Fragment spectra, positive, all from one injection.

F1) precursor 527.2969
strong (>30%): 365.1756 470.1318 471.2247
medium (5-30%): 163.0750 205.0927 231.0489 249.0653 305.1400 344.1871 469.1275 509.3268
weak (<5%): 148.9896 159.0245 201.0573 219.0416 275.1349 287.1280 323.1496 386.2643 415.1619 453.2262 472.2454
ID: Ion formula probably C31H43O7+. This scan alone may not settle the call. Much of the strong signal is not assigned to this ion. Elutes at 19.4 min.

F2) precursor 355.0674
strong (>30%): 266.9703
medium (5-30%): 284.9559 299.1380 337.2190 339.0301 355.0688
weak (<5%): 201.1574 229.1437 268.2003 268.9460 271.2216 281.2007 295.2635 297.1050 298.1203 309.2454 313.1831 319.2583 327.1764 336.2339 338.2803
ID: Reads as inorganic or metal-containing ion. Estimated probability 0.80. Elutes at 19.6 min.

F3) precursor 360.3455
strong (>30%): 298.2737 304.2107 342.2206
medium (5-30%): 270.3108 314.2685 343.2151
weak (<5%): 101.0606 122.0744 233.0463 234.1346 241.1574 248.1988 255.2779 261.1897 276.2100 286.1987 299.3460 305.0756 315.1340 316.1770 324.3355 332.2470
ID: Ion formula probably C21H46NO3+. Much of the strong signal is not assigned to this ion. Elutes at 20.8 min.

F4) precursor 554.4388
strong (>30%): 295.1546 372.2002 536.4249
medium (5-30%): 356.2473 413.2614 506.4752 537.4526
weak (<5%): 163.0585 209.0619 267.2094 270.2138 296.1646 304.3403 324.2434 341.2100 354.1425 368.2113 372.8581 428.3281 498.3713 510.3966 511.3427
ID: Ion formula probably C32H60NO6+. Elutes at 21.0 min.

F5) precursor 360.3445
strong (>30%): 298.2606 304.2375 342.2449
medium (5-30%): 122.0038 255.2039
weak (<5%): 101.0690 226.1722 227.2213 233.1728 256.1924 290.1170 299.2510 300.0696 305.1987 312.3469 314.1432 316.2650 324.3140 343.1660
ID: The ion is C21H46NO3+. This scan alone may not settle the call. Much of the strong signal is not assigned to this ion. Elutes at 19.7 min.

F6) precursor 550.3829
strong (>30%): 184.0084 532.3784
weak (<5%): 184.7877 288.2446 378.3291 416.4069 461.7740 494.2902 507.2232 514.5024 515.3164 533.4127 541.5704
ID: Ion formula probably C28H57NO7P+. This scan alone may not settle the call. Elutes at 21.0 min.

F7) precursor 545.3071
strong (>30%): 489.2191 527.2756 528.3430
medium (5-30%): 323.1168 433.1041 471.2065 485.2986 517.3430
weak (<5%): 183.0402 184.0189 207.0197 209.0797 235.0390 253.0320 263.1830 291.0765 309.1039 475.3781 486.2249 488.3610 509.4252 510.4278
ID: Ion formula probably C31H45O8+. Another ion of the same compound would help confirm this. Much of the strong signal is not assigned to this ion. Elutes at 19.4 min.

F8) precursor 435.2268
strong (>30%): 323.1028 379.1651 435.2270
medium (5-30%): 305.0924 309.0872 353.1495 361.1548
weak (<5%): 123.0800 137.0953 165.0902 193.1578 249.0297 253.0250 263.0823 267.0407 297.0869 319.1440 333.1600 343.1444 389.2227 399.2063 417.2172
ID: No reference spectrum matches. Ranked ion formulas (unconfirmed): C24H36O5P+ 0.47. Neutral losses: C4H8 to 379.1651. Elutes at 20.3 min.

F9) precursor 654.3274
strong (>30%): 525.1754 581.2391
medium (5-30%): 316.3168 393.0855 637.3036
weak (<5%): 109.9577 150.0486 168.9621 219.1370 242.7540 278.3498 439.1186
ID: Ion formula probably C33H54NO8P2+. Estimated probability 0.58. Elutes at 19.6 min.
Fragment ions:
- 637.3036: C33H51O8P2+ loss of NH3
- 581.2391: C29H43O8P2+ loss of C4H11N
- 525.1754: C25H35O8P2+
- 393.0855: C15H23O8P2+
Chance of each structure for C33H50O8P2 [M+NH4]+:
- CC(C)(C)c1ccc(OP2(=O)OCC3(CO2)COP(=O)(Oc2ccc(C(C)(C)C)cc2C(C)(C)C)OC3)c(C(C)(C)C)c1 (0.33)
- not listed (0.67)

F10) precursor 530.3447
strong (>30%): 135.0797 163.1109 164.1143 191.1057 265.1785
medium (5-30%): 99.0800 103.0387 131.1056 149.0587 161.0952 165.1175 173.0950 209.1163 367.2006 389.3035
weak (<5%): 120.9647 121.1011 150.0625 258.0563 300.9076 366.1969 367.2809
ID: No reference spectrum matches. Formula: undetermined. Low-mass fragments fit 163.1109 C11H15O+, 135.0797 C9H11O+, 103.0387 C4H7O3+, 99.0800 C6H11O+. Elutes at 19.5 min.

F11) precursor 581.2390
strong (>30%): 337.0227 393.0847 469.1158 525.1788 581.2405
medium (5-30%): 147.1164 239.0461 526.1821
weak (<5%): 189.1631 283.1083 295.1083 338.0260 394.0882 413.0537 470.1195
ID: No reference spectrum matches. Formula: undetermined. Neutral losses: C4H8 to 525.1788. Low-mass fragments fit 147.1164 C11H15+. Elutes at 19.4 min.

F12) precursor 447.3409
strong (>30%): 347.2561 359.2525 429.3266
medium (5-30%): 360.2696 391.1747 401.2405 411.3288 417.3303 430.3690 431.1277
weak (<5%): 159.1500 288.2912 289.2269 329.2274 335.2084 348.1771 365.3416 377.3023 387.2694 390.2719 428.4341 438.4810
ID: Ion formula probably C26H48NaO4+. This scan alone may not settle the call. Elutes at 19.8 min.

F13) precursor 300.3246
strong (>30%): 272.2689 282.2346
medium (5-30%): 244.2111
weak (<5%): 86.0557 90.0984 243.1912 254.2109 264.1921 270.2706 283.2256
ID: The ion is C19H42NO+. This scan alone may not settle the call. Elutes at 20.1 min.

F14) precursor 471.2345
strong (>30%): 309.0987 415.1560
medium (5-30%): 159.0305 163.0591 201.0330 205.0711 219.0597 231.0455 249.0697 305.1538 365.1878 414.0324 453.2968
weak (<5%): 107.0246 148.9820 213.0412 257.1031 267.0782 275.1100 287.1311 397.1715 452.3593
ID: The ion is C27H35O7+. This scan alone may not settle the call. Elutes at 19.4 min.

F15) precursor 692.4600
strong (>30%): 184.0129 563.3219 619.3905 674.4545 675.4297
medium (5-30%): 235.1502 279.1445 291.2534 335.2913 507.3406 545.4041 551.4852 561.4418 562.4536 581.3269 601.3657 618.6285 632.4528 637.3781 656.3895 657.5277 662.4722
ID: Ion formula probably C41H62N3O6+. Elutes at 19.8 min.

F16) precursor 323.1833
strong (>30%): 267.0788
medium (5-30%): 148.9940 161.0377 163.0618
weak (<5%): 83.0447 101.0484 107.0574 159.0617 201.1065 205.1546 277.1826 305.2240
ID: Ion formula probably C18H27O5+. This scan alone may not settle the call. Much of the strong signal is not assigned to this ion. Elutes at 19.5 min.

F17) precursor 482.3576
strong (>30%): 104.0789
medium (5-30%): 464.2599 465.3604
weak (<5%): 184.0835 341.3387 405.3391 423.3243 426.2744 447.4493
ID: The ion is C24H53NO6P+. This scan alone may not settle the call. Much of the strong signal is not assigned to this ion. Elutes at 19.5 min.

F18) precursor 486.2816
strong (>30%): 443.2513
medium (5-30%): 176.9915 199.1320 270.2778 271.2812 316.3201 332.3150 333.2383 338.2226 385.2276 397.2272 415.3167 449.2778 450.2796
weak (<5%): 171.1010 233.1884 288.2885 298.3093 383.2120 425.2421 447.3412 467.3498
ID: Ion formula probably C28H40NO6+. This scan alone may not settle the call. Elutes at 20.6 min.

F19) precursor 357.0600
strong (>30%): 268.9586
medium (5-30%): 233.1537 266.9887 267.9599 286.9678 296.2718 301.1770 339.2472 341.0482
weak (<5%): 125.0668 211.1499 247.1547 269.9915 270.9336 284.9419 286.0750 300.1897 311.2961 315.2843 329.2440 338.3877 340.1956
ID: Reads as inorganic or metal-containing ion. This scan alone may not settle the call. Estimated probability 0.78. Elutes at 19.8 min.

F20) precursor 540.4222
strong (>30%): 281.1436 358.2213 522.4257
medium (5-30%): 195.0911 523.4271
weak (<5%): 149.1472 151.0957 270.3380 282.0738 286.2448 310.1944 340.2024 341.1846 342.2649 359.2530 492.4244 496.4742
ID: Ion formula probably C31H58NO6+. Elutes at 19.4 min.

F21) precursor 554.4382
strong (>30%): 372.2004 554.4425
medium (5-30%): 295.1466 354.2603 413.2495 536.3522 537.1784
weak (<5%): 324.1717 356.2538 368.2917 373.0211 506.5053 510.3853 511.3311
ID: Ion formula probably C32H60NO6+. This scan alone may not settle the call. Much of the strong signal is not assigned to this ion. Elutes at 19.9 min.

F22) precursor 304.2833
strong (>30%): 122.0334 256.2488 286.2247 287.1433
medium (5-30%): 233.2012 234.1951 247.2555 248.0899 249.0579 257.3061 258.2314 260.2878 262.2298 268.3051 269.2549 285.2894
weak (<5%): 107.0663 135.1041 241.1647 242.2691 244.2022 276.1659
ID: The ion is C17H38NO3+. This scan alone may not settle the call. Much of the strong signal is not assigned to this ion. Elutes at 20.5 min.

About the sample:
Sample origin: Homo sapiens
Mass spectrometer: LTQ Orbitrap Velos
Preparation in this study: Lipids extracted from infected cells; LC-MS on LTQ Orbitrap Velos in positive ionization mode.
This injection: time: 48 h post-infection; material: cells; dose: MOI 5; strain: 2B4; method: lipidomics, positive ionization, LTQ Orbitrap Velos; treatment: icSARS-CoV infection
Data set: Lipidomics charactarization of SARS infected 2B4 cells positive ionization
